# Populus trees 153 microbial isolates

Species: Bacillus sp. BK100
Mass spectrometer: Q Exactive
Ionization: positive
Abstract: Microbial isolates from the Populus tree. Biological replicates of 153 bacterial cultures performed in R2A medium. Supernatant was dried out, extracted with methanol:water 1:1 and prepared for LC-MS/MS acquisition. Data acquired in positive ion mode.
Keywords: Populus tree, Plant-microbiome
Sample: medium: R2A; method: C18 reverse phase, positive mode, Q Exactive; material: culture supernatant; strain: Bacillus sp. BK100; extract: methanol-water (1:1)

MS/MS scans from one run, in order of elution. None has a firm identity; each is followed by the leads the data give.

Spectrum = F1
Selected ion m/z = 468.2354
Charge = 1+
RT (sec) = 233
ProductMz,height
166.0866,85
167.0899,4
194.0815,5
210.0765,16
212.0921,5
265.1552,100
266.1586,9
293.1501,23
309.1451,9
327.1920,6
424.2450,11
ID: Precursor loses CO2 to 424.2450, C8H13NO5 to 265.1552. By mass alone: 166.0866 C9H12NO2+. No confident formula. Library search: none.

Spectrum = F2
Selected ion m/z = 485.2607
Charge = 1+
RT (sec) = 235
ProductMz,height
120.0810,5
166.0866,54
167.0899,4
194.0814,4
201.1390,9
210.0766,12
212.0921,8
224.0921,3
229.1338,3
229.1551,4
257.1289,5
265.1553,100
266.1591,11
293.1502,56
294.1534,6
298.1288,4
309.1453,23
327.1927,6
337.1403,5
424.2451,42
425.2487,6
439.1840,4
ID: By mass alone: 166.0866 C9H12NO2+. Formula candidates: C22H37N4O8+ 0.21. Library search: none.

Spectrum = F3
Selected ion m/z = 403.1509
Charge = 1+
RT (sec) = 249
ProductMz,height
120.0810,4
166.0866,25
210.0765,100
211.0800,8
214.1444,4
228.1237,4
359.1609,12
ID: Ion C20H23N2O7+, likely [M+H]+ of C20H22N2O7; structure open. Class: Carboxylic acids and derivatives.
Peak assignments: m/z 359.1609 C19H23N2O5+ (CO2 lost); m/z 210.0765 C10H12NO4+; m/z 166.0866 C9H12NO2+
